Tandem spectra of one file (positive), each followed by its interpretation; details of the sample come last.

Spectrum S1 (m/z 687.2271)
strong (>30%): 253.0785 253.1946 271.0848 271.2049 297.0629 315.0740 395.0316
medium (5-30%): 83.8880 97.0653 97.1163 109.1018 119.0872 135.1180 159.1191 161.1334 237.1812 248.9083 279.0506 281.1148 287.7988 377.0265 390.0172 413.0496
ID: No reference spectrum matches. No formula scored well. Small ions: 109.1018 C8H13+, 97.0653 C6H9O+. RT = 3.7 min

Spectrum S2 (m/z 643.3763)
strong (>30%): 413.3039 [C27H41O3+] 414.3002 [C26H40NO3+] 415.3130 [C29H39N2+] 432.3116 [C26H42NO4+]
medium (5-30%): 54.9701 76.0401 [C2H6NO2+] 95.0860 [C7H11+] 147.1178 157.0867 [C8H13O3+] 158.0825 175.1516 201.1659 266.0432 279.0837 [C9H15N2O8+] 296.1025 321.2600 339.2718 349.7214 364.0541 395.2987 [C20H43O7+] 431.3253 [C26H43N2O3+] 433.3229 [C29H41N2O+]
ID: Ion formula probably C32H55N2O11+. RT = 3.9 min.
Structure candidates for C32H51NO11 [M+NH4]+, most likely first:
Glycochenodeoxycholic acid 3-glucuronide, CC(CCC(=O)NCC(=O)O)C1CCC2C3C(O)CC4CC(OC5OC(C(=O)O)C(O)C(O)C5O)CCC4(C)C3CCC12C: 0.20
none of these: 0.80

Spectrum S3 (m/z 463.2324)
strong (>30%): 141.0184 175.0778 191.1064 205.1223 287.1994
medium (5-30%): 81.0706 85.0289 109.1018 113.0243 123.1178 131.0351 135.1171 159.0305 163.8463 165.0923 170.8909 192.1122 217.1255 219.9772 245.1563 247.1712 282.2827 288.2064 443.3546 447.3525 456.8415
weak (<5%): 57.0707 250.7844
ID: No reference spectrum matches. No formula scored well. Neutral losses: C6H8O6 to 287.1994. Small ions: 135.1171 C10H15+, 109.1018 C8H13+, 85.0289 C4H5O2+, 81.0706 C6H9+. RT = 4.5 min

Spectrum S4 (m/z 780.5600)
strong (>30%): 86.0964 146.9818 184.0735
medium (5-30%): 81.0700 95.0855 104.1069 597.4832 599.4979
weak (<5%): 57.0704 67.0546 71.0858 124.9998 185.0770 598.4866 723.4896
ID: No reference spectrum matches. No formula scored well. Small ions: 104.1069 C5H14NO+, 95.0855 C7H11+, 86.0964 C5H12N+, 81.0700 C6H9+. RT = 5.0 min

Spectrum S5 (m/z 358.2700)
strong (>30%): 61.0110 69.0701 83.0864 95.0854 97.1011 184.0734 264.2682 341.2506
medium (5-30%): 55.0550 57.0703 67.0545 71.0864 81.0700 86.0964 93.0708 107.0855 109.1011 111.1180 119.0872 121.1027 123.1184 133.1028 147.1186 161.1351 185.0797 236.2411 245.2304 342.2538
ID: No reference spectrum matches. No formula scored well. Small ions: 109.1011 C8H13+, 107.0855 C8H11+, 97.1011 C7H13+, 95.0854 C7H11+, 86.0964 C5H12N+, 83.0864 C6H11+, 81.0700 C6H9+, 71.0864 C5H11+, 69.0701 C5H9+, 67.0545 C5H7+, 57.0703 C4H9+, 55.0550 C4H7+. RT = 5.0 min

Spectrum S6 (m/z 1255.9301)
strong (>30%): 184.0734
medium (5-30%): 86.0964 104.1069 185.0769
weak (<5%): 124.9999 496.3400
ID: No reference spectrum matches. No formula scored well. Small ions: 104.1069 C5H14NO+, 86.0964 C5H12N+. Often a marker: 104.1069 (choline); isomers are possible. RT = 5.1 min

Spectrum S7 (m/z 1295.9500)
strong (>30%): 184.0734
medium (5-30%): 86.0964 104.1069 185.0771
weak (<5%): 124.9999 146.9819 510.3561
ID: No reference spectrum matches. No formula scored well. Small ions: 104.1069 C5H14NO+, 86.0964 C5H12N+. Often a marker: 104.1069 (choline); isomers are possible. RT = 5.2 min

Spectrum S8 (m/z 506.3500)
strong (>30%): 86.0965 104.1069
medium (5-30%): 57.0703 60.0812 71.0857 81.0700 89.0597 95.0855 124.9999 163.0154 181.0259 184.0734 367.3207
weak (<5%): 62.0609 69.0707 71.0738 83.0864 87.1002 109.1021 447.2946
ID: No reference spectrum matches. No formula scored well. Small ions: 104.1069 C5H14NO+, 95.0855 C7H11+, 89.0597 C4H9O2+, 86.0965 C5H12N+, 81.0700 C6H9+, 71.0857 C5H11+, 60.0812 C3H10N+, 57.0703 C4H9+. Often a marker: 104.1069 (choline); isomers are possible. RT = 5.3 min

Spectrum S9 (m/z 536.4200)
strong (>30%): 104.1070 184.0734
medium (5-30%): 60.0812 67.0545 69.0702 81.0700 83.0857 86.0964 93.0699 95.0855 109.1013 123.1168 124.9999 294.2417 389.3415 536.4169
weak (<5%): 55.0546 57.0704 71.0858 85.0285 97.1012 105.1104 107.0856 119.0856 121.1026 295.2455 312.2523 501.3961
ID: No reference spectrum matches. No formula scored well. Small ions: 123.1168 C9H15+, 109.1013 C8H13+, 104.1070 C5H14NO+, 95.0855 C7H11+, 93.0699 C7H9+, 86.0964 C5H12N+, 83.0857 C6H11+, 81.0700 C6H9+, 69.0702 C5H9+, 67.0545 C5H7+, 60.0812 C3H10N+. Often a marker: 104.1070 (choline); isomers are possible. RT = 5.5 min

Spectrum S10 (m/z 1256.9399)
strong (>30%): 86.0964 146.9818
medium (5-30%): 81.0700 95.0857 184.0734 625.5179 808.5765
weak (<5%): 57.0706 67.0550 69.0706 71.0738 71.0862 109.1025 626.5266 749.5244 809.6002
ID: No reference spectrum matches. No formula scored well. Small ions: 95.0857 C7H11+, 86.0964 C5H12N+, 81.0700 C6H9+. RT = 5.7 min

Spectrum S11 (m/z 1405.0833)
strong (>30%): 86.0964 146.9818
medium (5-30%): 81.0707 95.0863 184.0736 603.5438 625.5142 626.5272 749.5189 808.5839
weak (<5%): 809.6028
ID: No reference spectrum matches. No formula scored well. Small ions: 95.0863 C7H11+, 86.0964 C5H12N+, 81.0707 C6H9+. RT = 6.0 min

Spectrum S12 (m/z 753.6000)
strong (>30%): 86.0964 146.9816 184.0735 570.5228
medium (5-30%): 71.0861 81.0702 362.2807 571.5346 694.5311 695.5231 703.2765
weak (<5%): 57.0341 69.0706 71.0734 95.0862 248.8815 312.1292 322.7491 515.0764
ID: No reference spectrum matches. No formula scored well. Small ions: 86.0964 C5H12N+, 81.0702 C6H9+, 71.0861 C5H11+. RT = 6.2 min

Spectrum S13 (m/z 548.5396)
strong (>30%): 308.2979 530.5305 [C36H68NO+ (loss of H2O)] 548.5470
medium (5-30%): 67.0546 [C5H7+] 69.0706 [C5H9+] 79.0547 [C6H7+] 81.0704 [C6H9+] 83.0861 [C6H11+] 95.0864 [C7H11+] 97.1020 [C7H13+] 107.0866 109.1483 121.1019 [C9H13+] 141.0179 202.1207 264.2711 309.3018 438.4566 531.5425
ID: Ion formula probably C36H70NO2+. RT = 6.2 min

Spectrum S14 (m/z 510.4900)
strong (>30%): 236.2369 [C16H30N+] 264.2676 [C18H34N+]
medium (5-30%): 224.2392 237.2445 254.2521 265.2741
weak (<5%): 57.0705 80.0425 89.0604 105.0888 189.8059 247.7395 407.3600 499.7378
ID: Probably Cer 32:1;O2, C32H63NO3, as [M+H]+. RT = 6.5 min

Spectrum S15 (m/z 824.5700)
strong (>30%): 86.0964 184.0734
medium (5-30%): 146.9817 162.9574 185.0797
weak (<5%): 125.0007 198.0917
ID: Tentatively the lipid PC 38:6;O (C46H80NO9P, [M+H]+). The selected precursor is its M+2 isotope peak. RT = 6.7 min

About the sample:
Organism or sample type: Homo sapiens
MS platform: Q Exactive
Preparation in this study: C18 reversed-phase UHPLC on a Thermo Q Exactive, positive polarity LC-MS/MS acquisition.
Sample: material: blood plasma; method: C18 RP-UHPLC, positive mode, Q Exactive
Dataset: ONR HumanStudy
